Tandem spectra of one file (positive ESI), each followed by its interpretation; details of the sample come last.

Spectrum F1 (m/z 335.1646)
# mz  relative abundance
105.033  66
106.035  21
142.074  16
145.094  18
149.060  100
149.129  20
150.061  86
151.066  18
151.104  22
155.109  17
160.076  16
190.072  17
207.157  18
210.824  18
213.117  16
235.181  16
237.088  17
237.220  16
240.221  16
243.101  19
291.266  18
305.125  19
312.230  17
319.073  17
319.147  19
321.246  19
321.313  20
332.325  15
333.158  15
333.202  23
Ion formula probably C20H24NaO3+. This ion alone may not settle the call. Some main peaks are unassigned, so the spectrum may be mixed. Observed at 228 s.

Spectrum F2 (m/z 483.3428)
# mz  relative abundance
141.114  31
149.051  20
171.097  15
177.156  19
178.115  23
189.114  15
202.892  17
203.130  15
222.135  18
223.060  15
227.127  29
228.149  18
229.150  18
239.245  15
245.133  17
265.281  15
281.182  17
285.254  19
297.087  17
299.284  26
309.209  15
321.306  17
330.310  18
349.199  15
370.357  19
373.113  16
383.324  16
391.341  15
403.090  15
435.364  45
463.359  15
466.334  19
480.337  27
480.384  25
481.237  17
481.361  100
Ion formula probably C26H47N2O6+. This ion alone may not settle the call. Observed at 471 s.

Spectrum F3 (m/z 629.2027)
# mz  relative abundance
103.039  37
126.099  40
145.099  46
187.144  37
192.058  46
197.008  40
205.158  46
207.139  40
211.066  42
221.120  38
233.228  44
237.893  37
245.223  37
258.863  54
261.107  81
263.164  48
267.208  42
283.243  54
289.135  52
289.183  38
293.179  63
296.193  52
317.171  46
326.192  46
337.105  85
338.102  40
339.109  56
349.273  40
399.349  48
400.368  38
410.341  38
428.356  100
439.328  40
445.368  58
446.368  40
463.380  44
Ion formula probably C26H38NaO16+. This ion alone may not settle the call. Observed at 416 s.

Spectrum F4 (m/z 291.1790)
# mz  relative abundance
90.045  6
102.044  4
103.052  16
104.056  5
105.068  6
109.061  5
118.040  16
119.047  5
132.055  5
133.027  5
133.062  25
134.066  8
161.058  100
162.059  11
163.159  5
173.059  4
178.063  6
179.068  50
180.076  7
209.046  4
Ion formula probably C15H23N4O2+. Estimated probability 0.55. Observed at 431 s.
Assigned peaks: m/z 103.052 C8H7+ | m/z 105.068 C8H9+ | m/z 118.040 C6H4N3+ | m/z 132.055 C7H6N3+ | m/z 133.027 C8H5O2+ | m/z 161.058 C10H9O2+ | m/z 173.059 C11H9O2+ | m/z 180.076 C8H10N3O2+
Candidates for C15H22N4O2 [M+H]+, with the chance of each: 0.16 COc1ccc(C=CC(=O)NCCCCNC(=N)N)cc1 (in silico) | 0.84 other

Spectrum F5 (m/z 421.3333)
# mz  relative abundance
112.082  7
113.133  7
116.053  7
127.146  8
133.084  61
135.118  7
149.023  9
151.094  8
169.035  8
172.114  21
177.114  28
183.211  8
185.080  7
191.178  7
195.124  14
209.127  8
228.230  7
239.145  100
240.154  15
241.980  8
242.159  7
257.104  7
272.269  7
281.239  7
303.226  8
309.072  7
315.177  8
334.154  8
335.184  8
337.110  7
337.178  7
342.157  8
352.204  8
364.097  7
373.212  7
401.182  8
Ion formula probably C26H45O4+. This scan alone may not settle the call. Some main peaks are unassigned, so the spectrum may be mixed. Observed at 415 s.

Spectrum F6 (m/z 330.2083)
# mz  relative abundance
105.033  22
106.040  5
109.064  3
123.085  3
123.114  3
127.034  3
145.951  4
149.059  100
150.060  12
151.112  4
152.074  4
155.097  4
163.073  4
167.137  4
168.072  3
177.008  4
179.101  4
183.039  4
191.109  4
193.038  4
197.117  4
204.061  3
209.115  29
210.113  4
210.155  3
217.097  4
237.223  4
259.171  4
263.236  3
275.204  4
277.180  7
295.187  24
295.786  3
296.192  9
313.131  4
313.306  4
Ion formula probably C20H28NO3+. This scan alone may not settle the call. Estimated probability 0.84. Observed at 227 s.
Assigned peaks: m/z 105.033 C7H5O+ | m/z 149.059 C9H9O2+ | m/z 197.117 C11H17O3+ | m/z 209.115 C12H17O3+ | m/z 277.180 C17H25O3+ loss of C3H3N

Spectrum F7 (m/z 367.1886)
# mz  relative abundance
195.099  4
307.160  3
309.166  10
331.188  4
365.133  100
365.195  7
Ion formula probably C21H28NaO4+. This ion alone may not settle the call. Some main peaks are unassigned, so the spectrum may be mixed. Observed at 195 s.

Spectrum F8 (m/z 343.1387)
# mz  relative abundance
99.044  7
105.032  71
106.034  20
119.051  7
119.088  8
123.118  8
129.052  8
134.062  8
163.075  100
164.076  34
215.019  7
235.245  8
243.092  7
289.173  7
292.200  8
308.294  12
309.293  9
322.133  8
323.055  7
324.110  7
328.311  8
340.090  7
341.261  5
Ion formula probably C16H23O8+. This ion alone may not settle the call. Estimated probability 0.63. Observed at 317 s.
Assigned peaks: m/z 99.044 C5H7O2+ | m/z 105.032 C7H5O+ | m/z 163.075 C10H11O2+ | m/z 215.019 C8H7O7+

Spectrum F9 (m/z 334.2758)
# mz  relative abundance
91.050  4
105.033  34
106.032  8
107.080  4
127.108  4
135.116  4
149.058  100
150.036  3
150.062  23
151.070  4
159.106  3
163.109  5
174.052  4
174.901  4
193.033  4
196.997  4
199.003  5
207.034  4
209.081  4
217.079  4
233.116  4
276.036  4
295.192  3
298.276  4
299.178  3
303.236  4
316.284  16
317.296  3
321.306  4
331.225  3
Ion formula probably C21H36NO2+. Estimated probability 0.58. Observed at 282 s.
Assigned peaks: m/z 105.033 C7H5O+ | m/z 135.116 C10H15+ | m/z 149.058 C9H9O2+

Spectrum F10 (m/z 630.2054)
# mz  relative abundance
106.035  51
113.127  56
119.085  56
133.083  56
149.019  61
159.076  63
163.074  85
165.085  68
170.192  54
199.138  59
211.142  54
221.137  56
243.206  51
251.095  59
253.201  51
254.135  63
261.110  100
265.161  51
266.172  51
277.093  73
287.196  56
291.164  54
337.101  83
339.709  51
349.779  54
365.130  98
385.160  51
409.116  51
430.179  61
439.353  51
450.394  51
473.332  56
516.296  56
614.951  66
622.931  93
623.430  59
Ion formula probably C27H36NO16+. Observed at 421 s.

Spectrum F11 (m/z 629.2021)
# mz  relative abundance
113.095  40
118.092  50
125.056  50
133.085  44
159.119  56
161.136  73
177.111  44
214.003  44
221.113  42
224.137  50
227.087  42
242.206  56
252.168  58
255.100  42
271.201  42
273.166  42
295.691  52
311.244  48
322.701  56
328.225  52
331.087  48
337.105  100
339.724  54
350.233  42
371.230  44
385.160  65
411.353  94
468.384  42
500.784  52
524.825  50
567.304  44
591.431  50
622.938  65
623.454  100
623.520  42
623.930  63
Ion formula probably C26H38NaO16+. This ion alone may not settle the call. Observed at 422 s.

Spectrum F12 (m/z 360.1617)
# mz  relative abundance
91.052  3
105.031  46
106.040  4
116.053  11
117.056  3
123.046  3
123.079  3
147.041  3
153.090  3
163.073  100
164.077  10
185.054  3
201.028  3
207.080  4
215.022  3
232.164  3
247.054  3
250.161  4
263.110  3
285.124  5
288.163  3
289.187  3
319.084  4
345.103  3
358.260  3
Ion formula probably C16H26NO8+. This scan alone may not settle the call. Estimated probability 0.63. Observed at 172 s.
Assigned peaks: m/z 105.031 C7H5O+ | m/z 163.073 C10H11O2+

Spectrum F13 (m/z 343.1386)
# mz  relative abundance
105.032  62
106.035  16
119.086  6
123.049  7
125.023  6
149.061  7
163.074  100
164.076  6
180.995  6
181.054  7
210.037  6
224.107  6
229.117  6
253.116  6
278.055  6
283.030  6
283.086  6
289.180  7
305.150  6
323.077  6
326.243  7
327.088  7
Ion formula probably C16H23O8+. This ion alone may not settle the call. Estimated probability 0.76. Observed at 125 s.
Assigned peaks: m/z 105.032 C7H5O+ | m/z 119.086 C9H11+ | m/z 125.023 C6H5O3+ | m/z 163.074 C10H11O2+ | m/z 180.995 C4H5O8+

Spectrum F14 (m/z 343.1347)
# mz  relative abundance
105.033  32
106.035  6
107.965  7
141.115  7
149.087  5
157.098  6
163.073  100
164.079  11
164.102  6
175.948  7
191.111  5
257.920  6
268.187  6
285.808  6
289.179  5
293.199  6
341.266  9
Ion formula probably C16H23O8+. This scan alone may not settle the call. Estimated probability 0.72. Observed at 585 s.
Assigned peaks: m/z 105.033 C7H5O+ | m/z 157.098 C12H13+ | m/z 163.073 C10H11O2+

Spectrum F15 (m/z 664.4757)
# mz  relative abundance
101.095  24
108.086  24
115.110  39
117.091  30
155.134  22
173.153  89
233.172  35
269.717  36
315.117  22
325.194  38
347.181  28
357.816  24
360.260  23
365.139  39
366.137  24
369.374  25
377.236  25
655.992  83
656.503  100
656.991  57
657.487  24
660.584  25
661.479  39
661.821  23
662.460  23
Ion formula probably C36H67NNaO8+. This ion alone may not settle the call. Observed at 556 s.

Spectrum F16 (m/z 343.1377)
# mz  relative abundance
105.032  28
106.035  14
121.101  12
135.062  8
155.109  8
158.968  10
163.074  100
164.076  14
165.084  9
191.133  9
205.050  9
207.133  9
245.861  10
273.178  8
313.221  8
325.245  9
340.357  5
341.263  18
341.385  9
Ion formula probably C16H23O8+. This ion alone may not settle the call. Estimated probability 0.67. Observed at 567 s.
Assigned peaks: m/z 105.032 C7H5O+ | m/z 121.101 C9H13+ | m/z 163.074 C10H11O2+

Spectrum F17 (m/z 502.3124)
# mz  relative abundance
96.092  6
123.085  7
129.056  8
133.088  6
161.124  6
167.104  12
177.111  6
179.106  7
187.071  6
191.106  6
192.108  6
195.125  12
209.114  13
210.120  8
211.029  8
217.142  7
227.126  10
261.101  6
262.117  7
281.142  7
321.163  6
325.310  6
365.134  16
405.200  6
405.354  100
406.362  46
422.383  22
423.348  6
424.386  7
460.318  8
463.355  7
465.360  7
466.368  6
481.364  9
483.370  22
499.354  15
Ion formula probably C27H45NNaO6+. This ion alone may not settle the call. Some main peaks are unassigned, so the spectrum may be mixed. Observed at 488 s.

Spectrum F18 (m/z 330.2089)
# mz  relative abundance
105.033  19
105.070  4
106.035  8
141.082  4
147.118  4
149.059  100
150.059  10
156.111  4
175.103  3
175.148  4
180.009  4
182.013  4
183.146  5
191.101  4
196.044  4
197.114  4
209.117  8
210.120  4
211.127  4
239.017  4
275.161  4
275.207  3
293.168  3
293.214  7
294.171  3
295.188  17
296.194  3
Ion formula probably C20H28NO3+. This scan alone may not settle the call. Estimated probability 0.83. Observed at 228 s.
Assigned peaks: m/z 105.033 C7H5O+ | m/z 147.118 C11H15+ | m/z 149.059 C9H9O2+ | m/z 175.148 C13H19+ | m/z 197.114 C11H17O3+ | m/z 209.117 C12H17O3+ | m/z 275.161 C17H23O3+ loss of C3H5N

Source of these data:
Species: Homo sapiens
Instrument: maXis
Material: skin swab
Data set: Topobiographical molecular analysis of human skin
